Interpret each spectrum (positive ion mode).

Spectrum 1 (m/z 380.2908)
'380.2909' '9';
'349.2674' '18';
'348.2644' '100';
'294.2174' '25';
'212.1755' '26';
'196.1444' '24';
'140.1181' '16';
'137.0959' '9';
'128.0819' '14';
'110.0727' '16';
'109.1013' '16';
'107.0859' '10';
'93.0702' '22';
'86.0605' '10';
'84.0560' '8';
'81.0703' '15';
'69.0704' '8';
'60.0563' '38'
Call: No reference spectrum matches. Formula: undetermined. By mass alone: 140.1181 C7H14N3+, 128.0819 C5H10N3O+, 109.1013 C8H13+, 107.0859 C8H11+, 93.0702 C7H9+, 86.0605 C4H8NO+, 84.0560 C3H6N3+, 81.0703 C6H9+, 69.0704 C5H9+. It comes off at 3.7 min.

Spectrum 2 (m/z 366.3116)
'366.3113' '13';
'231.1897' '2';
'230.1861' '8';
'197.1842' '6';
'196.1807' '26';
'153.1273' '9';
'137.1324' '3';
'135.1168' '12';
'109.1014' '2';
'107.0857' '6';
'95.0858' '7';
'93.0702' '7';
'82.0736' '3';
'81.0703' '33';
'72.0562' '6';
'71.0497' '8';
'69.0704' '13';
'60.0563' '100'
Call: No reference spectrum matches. Formula: undetermined. By mass alone: 107.0857 C8H11+, 95.0858 C7H11+, 93.0702 C7H9+, 81.0703 C6H9+, 71.0497 C4H7O+, 69.0704 C5H9+. It comes off at 3.7 min.

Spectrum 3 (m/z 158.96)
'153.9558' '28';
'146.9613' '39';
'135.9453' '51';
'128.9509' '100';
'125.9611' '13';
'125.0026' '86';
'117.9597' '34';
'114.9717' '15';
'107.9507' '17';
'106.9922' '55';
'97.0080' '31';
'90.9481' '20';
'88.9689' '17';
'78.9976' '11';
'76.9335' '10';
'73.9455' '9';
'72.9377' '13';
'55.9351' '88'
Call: Likely inorganic or metal-containing ion. It comes off at 3.7 min.

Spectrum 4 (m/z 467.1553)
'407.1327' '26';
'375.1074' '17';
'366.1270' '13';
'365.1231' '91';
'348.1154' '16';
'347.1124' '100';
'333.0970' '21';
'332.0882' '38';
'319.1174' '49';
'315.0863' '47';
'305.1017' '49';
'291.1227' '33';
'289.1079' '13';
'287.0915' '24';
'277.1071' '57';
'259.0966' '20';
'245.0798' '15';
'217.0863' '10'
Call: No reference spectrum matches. Formula: undetermined. It comes off at 3.7 min.

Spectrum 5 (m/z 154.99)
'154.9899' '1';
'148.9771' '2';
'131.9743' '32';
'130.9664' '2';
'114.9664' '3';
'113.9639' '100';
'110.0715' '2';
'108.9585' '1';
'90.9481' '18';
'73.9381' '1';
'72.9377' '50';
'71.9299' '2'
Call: Likely inorganic or metal-containing ion. It comes off at 3.7 min.

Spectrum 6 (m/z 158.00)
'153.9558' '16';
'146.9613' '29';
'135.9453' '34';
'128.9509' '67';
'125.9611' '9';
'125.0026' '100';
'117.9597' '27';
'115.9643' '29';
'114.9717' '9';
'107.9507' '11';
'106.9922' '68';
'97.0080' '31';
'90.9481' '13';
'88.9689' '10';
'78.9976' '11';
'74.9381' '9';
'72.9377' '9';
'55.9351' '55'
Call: Likely inorganic or metal-containing ion. It comes off at 3.7 min.

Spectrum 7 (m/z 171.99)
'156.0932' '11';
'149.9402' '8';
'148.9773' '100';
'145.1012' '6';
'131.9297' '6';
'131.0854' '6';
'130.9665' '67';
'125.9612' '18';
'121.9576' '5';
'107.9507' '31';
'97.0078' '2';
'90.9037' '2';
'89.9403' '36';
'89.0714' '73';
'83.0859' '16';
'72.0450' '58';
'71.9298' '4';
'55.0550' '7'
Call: Likely inorganic or metal-containing ion. It comes off at 3.7 min.

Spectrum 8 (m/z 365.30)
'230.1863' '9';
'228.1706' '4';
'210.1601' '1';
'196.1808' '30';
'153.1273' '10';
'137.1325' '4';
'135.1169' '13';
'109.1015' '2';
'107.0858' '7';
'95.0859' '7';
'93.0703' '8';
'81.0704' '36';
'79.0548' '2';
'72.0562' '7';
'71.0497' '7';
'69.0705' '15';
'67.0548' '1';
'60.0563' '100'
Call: Tentative composition C21H38N3O2+. The selected precursor is its M+1 isotope peak. It comes off at 3.7 min.

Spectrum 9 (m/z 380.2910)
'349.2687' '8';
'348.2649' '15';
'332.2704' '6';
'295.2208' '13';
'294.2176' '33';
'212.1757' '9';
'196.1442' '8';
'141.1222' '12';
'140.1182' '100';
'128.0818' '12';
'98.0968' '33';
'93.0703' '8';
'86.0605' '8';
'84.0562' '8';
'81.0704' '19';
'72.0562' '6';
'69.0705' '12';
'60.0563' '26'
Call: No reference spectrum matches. Formula: undetermined. By mass alone: 140.1182 C7H14N3+, 128.0818 C5H10N3O+, 98.0968 C6H12N+, 93.0703 C7H9+, 86.0605 C4H8NO+, 81.0704 C6H9+, 69.0705 C5H9+. It comes off at 3.7 min.

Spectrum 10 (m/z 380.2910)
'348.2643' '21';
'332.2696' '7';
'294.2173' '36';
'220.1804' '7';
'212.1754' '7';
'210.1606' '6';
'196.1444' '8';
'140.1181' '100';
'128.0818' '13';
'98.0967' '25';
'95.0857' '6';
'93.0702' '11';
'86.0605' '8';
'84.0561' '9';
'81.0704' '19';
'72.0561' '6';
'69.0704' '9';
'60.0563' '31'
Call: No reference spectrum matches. Formula: undetermined. By mass alone: 140.1181 C7H14N3+, 128.0818 C5H10N3O+, 98.0967 C6H12N+, 95.0857 C7H11+, 93.0702 C7H9+, 86.0605 C4H8NO+, 81.0704 C6H9+, 69.0704 C5H9+. It comes off at 3.8 min.

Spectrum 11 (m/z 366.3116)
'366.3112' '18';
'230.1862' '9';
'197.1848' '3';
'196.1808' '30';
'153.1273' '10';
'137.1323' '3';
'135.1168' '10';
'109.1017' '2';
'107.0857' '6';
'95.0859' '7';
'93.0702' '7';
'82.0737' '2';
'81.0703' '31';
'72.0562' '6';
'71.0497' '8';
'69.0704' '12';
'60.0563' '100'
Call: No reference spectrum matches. Formula: undetermined. By mass alone: 107.0857 C8H11+, 95.0859 C7H11+, 93.0702 C7H9+, 81.0703 C6H9+, 71.0497 C4H7O+, 69.0704 C5H9+. It comes off at 3.8 min.

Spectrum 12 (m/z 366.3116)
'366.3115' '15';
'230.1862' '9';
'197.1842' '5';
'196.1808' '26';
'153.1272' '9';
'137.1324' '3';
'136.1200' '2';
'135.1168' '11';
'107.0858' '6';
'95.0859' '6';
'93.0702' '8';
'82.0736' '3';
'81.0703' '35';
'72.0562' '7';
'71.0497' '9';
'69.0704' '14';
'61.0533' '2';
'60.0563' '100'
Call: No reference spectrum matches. Formula: undetermined. By mass alone: 107.0858 C8H11+, 95.0859 C7H11+, 93.0702 C7H9+, 81.0703 C6H9+, 71.0497 C4H7O+, 69.0704 C5H9+. It comes off at 3.8 min.

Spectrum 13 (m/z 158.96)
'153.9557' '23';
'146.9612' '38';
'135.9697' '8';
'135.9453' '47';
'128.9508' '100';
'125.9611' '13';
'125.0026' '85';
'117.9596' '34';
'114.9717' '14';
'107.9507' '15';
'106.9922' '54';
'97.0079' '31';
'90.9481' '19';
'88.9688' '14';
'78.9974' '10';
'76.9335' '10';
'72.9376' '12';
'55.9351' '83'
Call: Likely inorganic or metal-containing ion. It comes off at 3.8 min.

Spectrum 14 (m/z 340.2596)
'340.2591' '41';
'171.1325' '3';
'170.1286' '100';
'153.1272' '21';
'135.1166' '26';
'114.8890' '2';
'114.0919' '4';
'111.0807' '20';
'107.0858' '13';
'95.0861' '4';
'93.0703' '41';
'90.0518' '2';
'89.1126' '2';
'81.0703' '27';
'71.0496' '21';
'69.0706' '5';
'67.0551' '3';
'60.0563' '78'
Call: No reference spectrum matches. Formula: undetermined. By mass alone: 170.1286 C8H16N3O+, 111.0807 C7H11O+, 107.0858 C8H11+, 93.0703 C7H9+, 81.0703 C6H9+, 71.0496 C4H7O+. It comes off at 3.8 min.

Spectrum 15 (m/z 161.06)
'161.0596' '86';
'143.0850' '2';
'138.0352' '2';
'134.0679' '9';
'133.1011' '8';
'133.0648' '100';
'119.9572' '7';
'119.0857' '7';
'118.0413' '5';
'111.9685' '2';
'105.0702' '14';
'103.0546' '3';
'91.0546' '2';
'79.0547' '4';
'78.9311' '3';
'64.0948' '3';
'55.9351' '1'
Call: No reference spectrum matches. Formula: undetermined. By mass alone: 105.0702 C8H9+. It comes off at 3.8 min.

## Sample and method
Sample origin: Euphorbiaceae
Mass spectrometer: Q-Exactive Plus
Preparation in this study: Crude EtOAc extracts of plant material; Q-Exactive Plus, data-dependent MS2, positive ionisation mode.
Method: Q-Exactive Plus, ddMS2, positive mode
Extract: ethyl acetate
Setting: New Caledonia
Material: plant crude extract
Data set: New Caledonian Euphorbiaceae part1
Keywords: euphorbiaceae, new-caledonia
